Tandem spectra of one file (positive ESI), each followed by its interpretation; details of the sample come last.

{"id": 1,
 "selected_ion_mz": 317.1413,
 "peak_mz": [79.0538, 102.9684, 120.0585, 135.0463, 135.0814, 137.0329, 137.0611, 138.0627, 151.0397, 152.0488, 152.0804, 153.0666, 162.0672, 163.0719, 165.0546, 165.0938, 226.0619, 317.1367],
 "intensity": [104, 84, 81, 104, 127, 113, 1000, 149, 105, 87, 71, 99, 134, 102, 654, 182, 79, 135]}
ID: Best ion formula, uncertain: C18H21O5+. Estimated probability 0.59. Retention 3.3 min.
Peaks:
- 79.0538 = C6H7+
- 135.0814 = C9H11O+ loss of C9H10O4
- 137.0611 = C8H9O2+ loss of C10H12O3
- 151.0397 = C8H7O3+ loss of C10H14O2
- 165.0546 = C9H9O3+ loss of C9H12O2
- 317.1367 = C18H21O5+ precursor

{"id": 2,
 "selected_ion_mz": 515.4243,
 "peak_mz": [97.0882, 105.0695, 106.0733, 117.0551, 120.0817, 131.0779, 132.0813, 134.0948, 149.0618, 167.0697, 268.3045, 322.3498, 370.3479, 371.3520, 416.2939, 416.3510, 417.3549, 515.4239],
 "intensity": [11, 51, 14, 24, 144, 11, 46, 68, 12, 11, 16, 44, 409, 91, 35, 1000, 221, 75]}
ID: Best ion formula, uncertain: C32H55N2O3+. Estimated probability 0.69. Retention 5.4 min.
Peaks:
- 105.0695 = C8H9+
- 120.0817 = C8H10N+
- 132.0813 = C9H10N+
- 134.0948 = C9H12N+
- 322.3498 = C22H44N+ loss of C10H11NO3
- 370.3479 = C26H44N+ loss of C6H11NO3
- 416.3510 = C27H46NO2+ loss of C5H9NO
- 515.4239 = C32H55N2O3+ precursor
Chance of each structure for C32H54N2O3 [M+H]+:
- CCCCCCCCC=CCCCCCCCCN(C(=O)C(N)C(C)C)C(Cc1ccccc1)C(=O)O (in silico) (6%)
- CCCCCCCCC=CCCCCCCCCNC(Cc1ccccc1)C(=O)NC(C(=O)O)C(C)C (in silico) (4%)
- something else (90%)

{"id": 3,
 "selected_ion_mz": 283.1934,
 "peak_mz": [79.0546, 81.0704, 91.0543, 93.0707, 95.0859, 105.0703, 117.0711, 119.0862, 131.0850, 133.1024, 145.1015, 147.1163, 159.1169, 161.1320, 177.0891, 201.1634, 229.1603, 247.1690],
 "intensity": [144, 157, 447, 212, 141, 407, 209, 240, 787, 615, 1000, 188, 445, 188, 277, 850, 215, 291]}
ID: Best ion formula, uncertain: C16H27O4+. Estimated probability 0.59. Retention 2.3 min.
Peaks:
- 79.0546 = C6H7+
- 81.0704 = C6H9+
- 91.0543 = C7H7+ loss of C9H20O4
- 93.0707 = C7H9+ loss of C9H18O4
- 95.0859 = C7H11+ loss of C9H16O4
- 105.0703 = C8H9+ loss of C8H18O4
- 117.0711 = C9H9+ loss of C7H18O4
- 119.0862 = C9H11+ loss of C7H16O4
- 131.0850 = C10H11+ loss of C6H16O4
- 133.1024 = C10H13+ loss of C6H14O4
- 145.1015 = C11H13+ loss of C5H14O4
- 147.1163 = C11H15+ loss of C5H12O4
- 161.1320 = C12H17+ loss of C4H10O4
- 201.1634 = C15H21+ loss of CH6O4
- 229.1603 = C16H21O+ loss of 3 H2O
- 247.1690 = C16H23O2+ loss of 2 H2O

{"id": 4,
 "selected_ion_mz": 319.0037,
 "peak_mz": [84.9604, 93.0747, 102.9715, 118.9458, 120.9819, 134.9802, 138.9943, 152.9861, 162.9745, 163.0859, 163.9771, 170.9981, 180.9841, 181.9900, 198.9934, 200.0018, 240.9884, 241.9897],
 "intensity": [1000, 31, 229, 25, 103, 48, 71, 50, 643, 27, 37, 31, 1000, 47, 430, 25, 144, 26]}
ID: Likely inorganic or metal-containing ion. Estimated probability 0.80. Retention 7.9 min.

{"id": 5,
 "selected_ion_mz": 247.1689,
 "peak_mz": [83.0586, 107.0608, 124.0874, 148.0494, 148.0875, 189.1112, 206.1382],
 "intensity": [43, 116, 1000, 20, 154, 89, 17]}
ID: Best ion formula, uncertain: C12H19N6+. Estimated probability 0.74. Retention 7.8 min.
Peaks:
- 83.0586 = C4H7N2+ loss of C8H12N4
- 107.0608 = C6H7N2+ loss of C6H12N4
- 124.0874 = C6H10N3+ loss of C6H9N3
- 148.0875 = C8H10N3+ loss of C4H9N3

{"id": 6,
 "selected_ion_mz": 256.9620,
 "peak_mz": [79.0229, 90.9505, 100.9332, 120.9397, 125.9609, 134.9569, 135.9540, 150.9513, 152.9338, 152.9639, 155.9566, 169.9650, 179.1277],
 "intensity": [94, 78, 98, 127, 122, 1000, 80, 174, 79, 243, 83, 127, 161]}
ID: Likely inorganic or metal-containing ion. Estimated probability 0.80. Retention 8.0 min.

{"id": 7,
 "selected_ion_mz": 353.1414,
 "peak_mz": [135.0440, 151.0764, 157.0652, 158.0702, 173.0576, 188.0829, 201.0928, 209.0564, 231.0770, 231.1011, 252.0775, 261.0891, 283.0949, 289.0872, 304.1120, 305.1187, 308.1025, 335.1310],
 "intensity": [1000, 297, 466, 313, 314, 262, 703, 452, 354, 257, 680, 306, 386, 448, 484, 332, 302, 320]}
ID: [M+H-H2O]+ of C21H22O6; a weak lead is Planinin, COc1ccc(C2OCC3C(c4ccc5c(c4)OCO5)OCC23)cc1OC or something close to it. Estimated probability 0.51. Retention 3.4 min.
Peaks:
- 135.0440 = C8H7O2+
- 151.0764 = C9H11O2+
- 157.0652 = C11H9O+ loss of C10H12O4
- 201.0928 = C13H13O2+ loss of C8H8O3
- 231.1011 = C14H15O3+ loss of C7H6O2
- 261.0891 = C18H13O2+ loss of C3H8O3
- 283.0949 = C17H15O4+ loss of C4H6O
- 289.0872 = C19H13O3+ loss of C2H8O2
- 305.1187 = C20H17O3+ loss of CH4O2
- 335.1310 = C21H19O4+ loss of H2O
Chance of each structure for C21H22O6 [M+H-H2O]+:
- Planinin, COc1ccc(C2OCC3C(c4ccc5c(c4)OCO5)OCC23)cc1OC (40%)
- something else (60%)

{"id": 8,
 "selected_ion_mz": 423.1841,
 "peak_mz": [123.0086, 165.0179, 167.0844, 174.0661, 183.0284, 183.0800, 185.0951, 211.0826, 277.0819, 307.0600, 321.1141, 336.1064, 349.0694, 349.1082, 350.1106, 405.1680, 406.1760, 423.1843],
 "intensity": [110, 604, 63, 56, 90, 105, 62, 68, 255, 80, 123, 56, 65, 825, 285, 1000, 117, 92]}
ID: Best ion formula, uncertain: C25H27O6+. Estimated probability 0.81. Retention 3.7 min.
Peaks:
- 165.0179 = C8H5O4+
- 167.0844 = C13H11+
- 183.0284 = C8H7O5+
- 183.0800 = C13H11O+
- 185.0951 = C13H13O+
- 307.0600 = C18H11O5+ loss of C7H16O
- 321.1141 = C20H17O4+ loss of C5H10O2
- 349.1082 = C21H17O5+ loss of C4H10O
- 405.1680 = C25H25O5+ loss of H2O
- 423.1843 = C25H27O6+ precursor
Chance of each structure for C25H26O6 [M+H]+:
- Euchrenone b7, CC(C)(O)CCc1c2c(c3occ(-c4ccc(O)cc4)c(=O)c3c1O)C=CC(C)(C)O2 (5%)
- yinyanghuo B, C=C(C)C(O)Cc1cc(-c2cc(=O)c3c(O)cc(O)cc3o2)cc(CC=C(C)C)c1O (5%)
- something else (90%)

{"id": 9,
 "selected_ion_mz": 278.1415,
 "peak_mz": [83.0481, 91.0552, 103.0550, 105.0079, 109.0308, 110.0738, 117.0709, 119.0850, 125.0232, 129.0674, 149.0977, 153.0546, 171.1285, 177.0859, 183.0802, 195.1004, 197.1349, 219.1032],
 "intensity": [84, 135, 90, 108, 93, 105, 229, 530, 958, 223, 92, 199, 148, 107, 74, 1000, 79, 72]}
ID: Best ion formula, uncertain: C15H20NO4+. Estimated probability 0.57. Retention 2.5 min.
Peaks:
- 83.0481 = C5H7O+ loss of C10H13NO3
- 91.0552 = C7H7+ loss of C8H13NO4
- 103.0550 = C8H7+ loss of C7H13NO4
- 117.0709 = C9H9+ loss of C6H11NO4
- 119.0850 = C9H11+ loss of C6H9NO4
- 125.0232 = C6H5O3+ loss of C9H15NO
- 149.0977 = C10H13O+ loss of C5H7NO3
- 153.0546 = C8H9O3+ loss of C7H11NO
- 183.0802 = C13H11O+ loss of C2H9NO3
- 195.1004 = C11H15O3+ loss of C4H5NO
- 219.1032 = C13H15O3+ loss of C2H5NO

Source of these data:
Instrument: Maxis II HD Bruker q-TOF
Run type: standard
Material: (E)-4-hydroxy-4-[4-hydroxy-2-[(E)-6-oxohept-1-enyl]cyclopentyl]but-2-enoic acid
Data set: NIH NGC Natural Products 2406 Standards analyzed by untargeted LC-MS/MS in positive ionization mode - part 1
